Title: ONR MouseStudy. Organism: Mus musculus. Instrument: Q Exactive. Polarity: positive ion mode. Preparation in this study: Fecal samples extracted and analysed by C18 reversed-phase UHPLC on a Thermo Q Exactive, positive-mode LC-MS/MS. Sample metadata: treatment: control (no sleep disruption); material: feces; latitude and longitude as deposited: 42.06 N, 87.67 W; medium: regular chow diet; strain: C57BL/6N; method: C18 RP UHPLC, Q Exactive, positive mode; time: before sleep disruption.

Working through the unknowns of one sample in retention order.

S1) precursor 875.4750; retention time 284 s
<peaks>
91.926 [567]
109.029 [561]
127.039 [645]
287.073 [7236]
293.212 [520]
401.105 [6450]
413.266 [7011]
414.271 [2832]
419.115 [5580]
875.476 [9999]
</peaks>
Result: Likely formula C45H72O15 ([M+Na]+, ion C45H72NaO15+). (p = 0.71).
Assigned peaks: 875.476 C45H72NaO15+ (precursor); 293.212 C18H29O3+; 287.073 C10H16NaO8+; 127.039 C6H7O3+; 109.029 C6H5O2+

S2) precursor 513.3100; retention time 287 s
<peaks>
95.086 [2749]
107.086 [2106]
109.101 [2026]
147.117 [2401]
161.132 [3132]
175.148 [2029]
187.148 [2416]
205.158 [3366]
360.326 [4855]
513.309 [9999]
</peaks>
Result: Low-mass fragments fit 161.132 C12H17+, 147.117 C11H15+, 109.101 C8H13+, 107.086 C8H11+, 95.086 C7H11+.

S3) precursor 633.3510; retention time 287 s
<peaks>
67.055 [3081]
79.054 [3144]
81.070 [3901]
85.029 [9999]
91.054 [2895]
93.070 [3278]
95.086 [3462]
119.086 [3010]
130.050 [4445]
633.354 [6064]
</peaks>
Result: Low-mass fragments fit 130.050 C5H8NO3+, 119.086 C9H11+, 95.086 C7H11+, 93.070 C7H9+, 91.054 C7H7+, 85.029 C4H5O2+, 81.070 C6H9+, 79.054 C6H7+, 67.055 C5H7+.

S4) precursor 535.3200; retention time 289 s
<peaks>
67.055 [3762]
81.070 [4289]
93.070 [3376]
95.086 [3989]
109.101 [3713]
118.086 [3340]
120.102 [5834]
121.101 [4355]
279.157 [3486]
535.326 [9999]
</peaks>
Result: Low-mass fragments fit 120.102 C5H14NO2+, 118.086 C5H12NO2+, 109.101 C8H13+, 95.086 C7H11+, 93.070 C7H9+, 81.070 C6H9+, 67.055 C5H7+.

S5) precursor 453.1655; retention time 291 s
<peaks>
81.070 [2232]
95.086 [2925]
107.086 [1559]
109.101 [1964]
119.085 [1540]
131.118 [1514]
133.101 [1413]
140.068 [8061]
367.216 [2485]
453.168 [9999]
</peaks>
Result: Low-mass fragments fit 133.101 C10H13+, 119.085 C9H11+, 109.101 C8H13+, 107.086 C8H11+, 95.086 C7H11+, 81.070 C6H9+.

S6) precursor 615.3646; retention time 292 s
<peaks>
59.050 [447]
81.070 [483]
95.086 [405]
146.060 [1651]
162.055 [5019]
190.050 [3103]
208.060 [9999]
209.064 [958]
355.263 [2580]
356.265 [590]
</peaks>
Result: Tentative composition C34H51N2O8+. Class: Steroids and steroid derivatives. (p = 0.65).
Assigned peaks: 355.263 C24H35O2+; 208.060 C10H10NO4+; 190.050 C10H8NO3+; 162.055 C9H8NO2+; 146.060 C9H8NO+; 95.086 C7H11+; 81.070 C6H9+; 59.050 C3H7O+

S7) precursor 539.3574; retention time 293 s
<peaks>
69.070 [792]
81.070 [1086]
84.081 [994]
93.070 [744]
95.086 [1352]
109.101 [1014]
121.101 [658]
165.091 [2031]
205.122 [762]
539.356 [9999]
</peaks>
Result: Low-mass fragments fit 109.101 C8H13+, 95.086 C7H11+, 93.070 C7H9+, 84.081 C5H10N+, 81.070 C6H9+, 69.070 C5H9+.

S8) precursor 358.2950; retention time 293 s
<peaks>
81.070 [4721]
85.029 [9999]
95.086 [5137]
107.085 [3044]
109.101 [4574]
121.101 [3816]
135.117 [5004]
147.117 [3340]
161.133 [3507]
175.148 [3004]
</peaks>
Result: Formula candidates: C20H40NO4+, score 0.56. If C20H40NO4+: fragments: 175.148 C13H19+, 161.133 C12H17+, 147.117 C11H15+, 135.117 C10H15+, 109.101 C8H13+, 107.085 C8H11+, 95.086 C7H11+, 85.029 C4H5O2+, 81.070 C6H9+.

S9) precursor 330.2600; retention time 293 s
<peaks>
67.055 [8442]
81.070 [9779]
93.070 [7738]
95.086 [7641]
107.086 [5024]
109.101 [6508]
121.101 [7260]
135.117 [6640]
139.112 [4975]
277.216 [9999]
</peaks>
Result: Low-mass fragments fit 109.101 C8H13+, 107.086 C8H11+, 95.086 C7H11+, 93.070 C7H9+, 81.070 C6H9+, 67.055 C5H7+.

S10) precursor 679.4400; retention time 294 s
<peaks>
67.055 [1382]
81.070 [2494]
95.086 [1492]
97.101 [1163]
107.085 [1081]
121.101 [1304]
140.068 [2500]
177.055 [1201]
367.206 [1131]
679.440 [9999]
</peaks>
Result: Low-mass fragments fit 107.085 C8H11+, 97.101 C7H13+, 95.086 C7H11+, 81.070 C6H9+, 67.055 C5H7+.

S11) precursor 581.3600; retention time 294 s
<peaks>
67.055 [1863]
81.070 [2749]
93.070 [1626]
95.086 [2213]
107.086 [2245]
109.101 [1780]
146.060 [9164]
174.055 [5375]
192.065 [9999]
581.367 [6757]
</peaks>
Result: Low-mass fragments fit 109.101 C8H13+, 107.086 C8H11+, 95.086 C7H11+, 93.070 C7H9+, 81.070 C6H9+, 67.055 C5H7+.

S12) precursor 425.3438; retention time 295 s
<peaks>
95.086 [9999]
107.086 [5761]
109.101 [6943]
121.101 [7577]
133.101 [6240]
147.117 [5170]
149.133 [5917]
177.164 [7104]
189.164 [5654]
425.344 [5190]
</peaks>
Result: Low-mass fragments fit 149.133 C11H17+, 147.117 C11H15+, 133.101 C10H13+, 109.101 C8H13+, 107.086 C8H11+, 95.086 C7H11+.

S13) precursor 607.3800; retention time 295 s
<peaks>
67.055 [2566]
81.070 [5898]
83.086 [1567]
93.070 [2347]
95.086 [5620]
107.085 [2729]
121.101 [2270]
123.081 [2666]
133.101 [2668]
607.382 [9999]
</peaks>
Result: Low-mass fragments fit 133.101 C10H13+, 107.085 C8H11+, 95.086 C7H11+, 93.070 C7H9+, 83.086 C6H11+, 81.070 C6H9+, 67.055 C5H7+.

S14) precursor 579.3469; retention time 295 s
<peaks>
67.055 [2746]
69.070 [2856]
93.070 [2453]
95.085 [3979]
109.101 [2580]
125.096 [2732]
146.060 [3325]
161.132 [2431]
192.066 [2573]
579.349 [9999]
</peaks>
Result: Low-mass fragments fit 161.132 C12H17+, 109.101 C8H13+, 95.085 C7H11+, 93.070 C7H9+, 69.070 C5H9+, 67.055 C5H7+.

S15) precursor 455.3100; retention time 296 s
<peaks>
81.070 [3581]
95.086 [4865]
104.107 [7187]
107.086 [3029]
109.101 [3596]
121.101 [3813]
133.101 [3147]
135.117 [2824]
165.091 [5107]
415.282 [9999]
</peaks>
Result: Tentative composition C27H44NaO4+. This ion alone may not settle the call. (p = 0.68).
Assigned peaks: 165.091 C10H13O2+; 135.117 C10H15+; 133.101 C10H13+; 109.101 C8H13+; 107.086 C8H11+; 95.086 C7H11+; 81.070 C6H9+

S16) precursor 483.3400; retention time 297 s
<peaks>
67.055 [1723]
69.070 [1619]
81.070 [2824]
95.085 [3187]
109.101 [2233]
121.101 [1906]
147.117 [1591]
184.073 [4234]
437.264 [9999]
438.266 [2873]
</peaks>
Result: Low-mass fragments fit 147.117 C11H15+, 109.101 C8H13+, 95.085 C7H11+, 81.070 C6H9+, 69.070 C5H9+, 67.055 C5H7+.

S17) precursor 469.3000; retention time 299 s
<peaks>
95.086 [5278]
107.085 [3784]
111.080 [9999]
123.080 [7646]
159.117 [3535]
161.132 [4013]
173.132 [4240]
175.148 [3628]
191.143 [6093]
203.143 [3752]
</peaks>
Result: Formula candidates: C22H45O10+, score 0.43. Low-mass fragments fit 173.132 C13H17+, 161.132 C12H17+, 159.117 C12H15+, 107.085 C8H11+, 95.086 C7H11+.

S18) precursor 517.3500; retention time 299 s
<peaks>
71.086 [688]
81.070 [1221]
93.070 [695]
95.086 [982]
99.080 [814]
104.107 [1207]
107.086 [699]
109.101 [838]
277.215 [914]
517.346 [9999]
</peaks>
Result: Low-mass fragments fit 109.101 C8H13+, 107.086 C8H11+, 104.107 C5H14NO+, 95.086 C7H11+, 93.070 C7H9+, 81.070 C6H9+, 71.086 C5H11+.

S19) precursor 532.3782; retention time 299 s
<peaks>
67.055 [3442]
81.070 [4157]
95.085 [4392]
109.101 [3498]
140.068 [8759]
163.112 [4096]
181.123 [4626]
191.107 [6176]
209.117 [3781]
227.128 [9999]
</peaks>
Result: Low-mass fragments fit 109.101 C8H13+, 95.085 C7H11+, 81.070 C6H9+, 67.055 C5H7+.

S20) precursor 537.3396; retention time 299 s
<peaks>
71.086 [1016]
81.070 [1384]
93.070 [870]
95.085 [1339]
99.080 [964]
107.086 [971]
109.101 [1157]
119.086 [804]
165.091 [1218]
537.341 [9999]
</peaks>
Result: Low-mass fragments fit 119.086 C9H11+, 109.101 C8H13+, 107.086 C8H11+, 95.085 C7H11+, 93.070 C7H9+, 81.070 C6H9+, 71.086 C5H11+.

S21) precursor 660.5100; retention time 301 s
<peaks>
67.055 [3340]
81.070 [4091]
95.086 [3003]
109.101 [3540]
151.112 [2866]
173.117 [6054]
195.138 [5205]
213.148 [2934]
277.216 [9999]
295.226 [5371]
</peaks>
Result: Formula candidates: C40H71NO4P+, score 0.13. Low-mass fragments fit 109.101 C8H13+, 95.086 C7H11+, 81.070 C6H9+, 67.055 C5H7+.

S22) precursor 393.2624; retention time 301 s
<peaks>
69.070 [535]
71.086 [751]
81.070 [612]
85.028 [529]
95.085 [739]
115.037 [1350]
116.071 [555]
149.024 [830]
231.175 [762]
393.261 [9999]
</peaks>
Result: Low-mass fragments fit 116.071 C5H10NO2+, 95.085 C7H11+, 85.028 C4H5O2+, 81.070 C6H9+, 71.086 C5H11+, 69.070 C5H9+.

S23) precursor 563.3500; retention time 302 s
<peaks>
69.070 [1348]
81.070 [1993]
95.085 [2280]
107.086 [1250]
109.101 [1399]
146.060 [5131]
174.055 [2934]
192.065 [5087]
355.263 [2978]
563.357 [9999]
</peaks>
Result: Low-mass fragments fit 109.101 C8H13+, 107.086 C8H11+, 95.085 C7H11+, 81.070 C6H9+, 69.070 C5H9+.

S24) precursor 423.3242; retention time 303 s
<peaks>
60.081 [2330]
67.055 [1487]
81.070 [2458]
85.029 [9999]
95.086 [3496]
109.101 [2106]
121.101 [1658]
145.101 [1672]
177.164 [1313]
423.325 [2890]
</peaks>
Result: Tentative composition C29H43O2+. This ion alone may not settle the call. (p = 0.82).
Assigned peaks: 423.325 C29H43O2+ (precursor); 177.164 C13H21+; 145.101 C11H13+; 109.101 C8H13+; 95.086 C7H11+; 85.029 C4H5O2+; 81.070 C6H9+; 67.055 C5H7+

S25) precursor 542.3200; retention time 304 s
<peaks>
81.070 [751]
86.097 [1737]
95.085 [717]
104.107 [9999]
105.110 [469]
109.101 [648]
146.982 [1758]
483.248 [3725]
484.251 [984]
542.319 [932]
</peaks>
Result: Likely formula C26H50NO7P ([M+Na]+, ion C26H50NNaO7P+). Class: Glycerophospholipids. (p = 0.94).
Assigned peaks: 542.319 C26H50NNaO7P+ (precursor); 483.248 C23H41NaO7P+ loss of C3H9N; 146.982 C2H5NaO4P+; 109.101 C8H13+; 104.107 C5H14NO+; 95.085 C7H11+; 86.097 C5H12N+; 81.070 C6H9+

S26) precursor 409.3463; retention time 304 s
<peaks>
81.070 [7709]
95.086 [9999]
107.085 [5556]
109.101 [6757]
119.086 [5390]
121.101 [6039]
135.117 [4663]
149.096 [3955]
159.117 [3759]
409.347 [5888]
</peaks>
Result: Low-mass fragments fit 159.117 C12H15+, 135.117 C10H15+, 119.086 C9H11+, 109.101 C8H13+, 107.085 C8H11+, 95.086 C7H11+, 81.070 C6H9+.

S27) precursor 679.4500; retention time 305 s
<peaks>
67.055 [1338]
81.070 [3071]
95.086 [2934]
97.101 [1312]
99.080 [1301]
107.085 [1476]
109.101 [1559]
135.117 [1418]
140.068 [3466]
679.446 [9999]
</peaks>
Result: Low-mass fragments fit 135.117 C10H15+, 109.101 C8H13+, 107.085 C8H11+, 97.101 C7H13+, 95.086 C7H11+, 81.070 C6H9+, 67.055 C5H7+.

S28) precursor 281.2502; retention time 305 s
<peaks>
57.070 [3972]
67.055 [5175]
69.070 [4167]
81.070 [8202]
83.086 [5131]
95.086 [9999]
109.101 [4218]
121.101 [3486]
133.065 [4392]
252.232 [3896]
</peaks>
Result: Low-mass fragments fit 81.070 C6H9+, 69.070 C5H9+, 67.055 C5H7+, 57.070 C4H9+.

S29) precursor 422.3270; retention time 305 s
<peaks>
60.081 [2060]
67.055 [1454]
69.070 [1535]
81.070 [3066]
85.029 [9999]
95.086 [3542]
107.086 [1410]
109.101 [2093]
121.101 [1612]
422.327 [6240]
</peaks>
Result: Composition C25H44NO4+; not identified further. This scan alone may not settle the call. (p = 0.97).
Assigned peaks: 422.327 C25H44NO4+ (precursor); 109.101 C8H13+; 107.086 C8H11+; 95.086 C7H11+; 85.029 C4H5O2+; 81.070 C6H9+; 69.070 C5H9+; 67.055 C5H7+; 60.081 C3H10N+

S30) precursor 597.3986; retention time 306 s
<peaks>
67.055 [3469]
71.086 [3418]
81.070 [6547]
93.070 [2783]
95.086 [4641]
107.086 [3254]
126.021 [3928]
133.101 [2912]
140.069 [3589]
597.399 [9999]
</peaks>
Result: Low-mass fragments fit 133.101 C10H13+, 107.086 C8H11+, 95.086 C7H11+, 93.070 C7H9+, 81.070 C6H9+, 71.086 C5H11+, 67.055 C5H7+.

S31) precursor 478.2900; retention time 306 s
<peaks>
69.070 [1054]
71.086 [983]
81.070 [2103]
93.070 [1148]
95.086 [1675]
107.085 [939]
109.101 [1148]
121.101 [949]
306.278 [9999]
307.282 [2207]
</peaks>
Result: Likely formula C23H44NO7P ([M+H]+, ion C23H45NO7P+). Class: Glycerophospholipids. (p = 0.85).
Assigned peaks: 306.278 C20H36NO+; 109.101 C8H13+; 107.085 C8H11+; 95.086 C7H11+; 93.070 C7H9+; 81.070 C6H9+; 71.086 C5H11+; 69.070 C5H9+
Candidates for C23H44NO7P [M+H]+, with the chance of each: GP-NAE 18:2, CCCCCC=CCC=CCCCCCCCC(=O)NCCOP(=O)(O)OCC(O)CO (0.48); CCCCCC=CCC=CCCCCCCCC(=O)C(CN)OP(=O)(O)OCC(O)CO (0.05); none of these (0.47)

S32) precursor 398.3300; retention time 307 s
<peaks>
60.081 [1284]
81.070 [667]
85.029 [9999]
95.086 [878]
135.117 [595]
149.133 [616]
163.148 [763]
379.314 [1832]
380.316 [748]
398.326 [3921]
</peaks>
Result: Tentative composition C23H44NO4+. (p = 0.80).
Assigned peaks: 398.326 C23H44NO4+ (precursor); 163.148 C12H19+; 149.133 C11H17+; 135.117 C10H15+; 95.086 C7H11+; 85.029 C4H5O2+; 81.070 C6H9+; 60.081 C3H10N+

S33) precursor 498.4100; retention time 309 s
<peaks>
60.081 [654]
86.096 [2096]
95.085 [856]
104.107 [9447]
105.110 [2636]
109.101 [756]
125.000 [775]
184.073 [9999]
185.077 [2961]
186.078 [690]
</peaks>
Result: Low-mass fragments fit 109.101 C8H13+, 104.107 C5H14NO+, 95.085 C7H11+, 86.096 C5H12N+, 60.081 C3H10N+.

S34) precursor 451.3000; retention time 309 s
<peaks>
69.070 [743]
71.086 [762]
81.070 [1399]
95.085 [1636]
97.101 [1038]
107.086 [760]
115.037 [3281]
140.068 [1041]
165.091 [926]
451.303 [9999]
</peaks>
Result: Likely formula C24H44O6 ([M+Na]+, ion C24H44NaO6+). (p = 0.71).
Assigned peaks: 451.303 C24H44NaO6+ (precursor); 165.091 C10H13O2+; 115.037 C3H8NaO3+; 107.086 C8H11+; 97.101 C7H13+; 95.085 C7H11+; 81.070 C6H9+; 71.086 C5H11+; 69.070 C5H9+
